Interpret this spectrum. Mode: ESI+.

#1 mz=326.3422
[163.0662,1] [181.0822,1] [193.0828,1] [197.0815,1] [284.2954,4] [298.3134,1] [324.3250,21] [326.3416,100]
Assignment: Precursor loses C3H6 to 284.2954. Ion formula C21H44NO+; adduct and structure open. Retention 5.8 min.

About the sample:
Instrument: maXis
Preparation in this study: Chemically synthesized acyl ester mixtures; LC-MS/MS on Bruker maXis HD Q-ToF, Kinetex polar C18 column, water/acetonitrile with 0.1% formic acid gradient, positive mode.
This injection: method: LC-MS/MS, maXis Q-ToF, positive mode; material: synthetic acyl ester mixture with fatty acid C18:0; run type: standard
Data set: Synthetic mixtures of acyl esters
Keywords: acyl esters, lipid
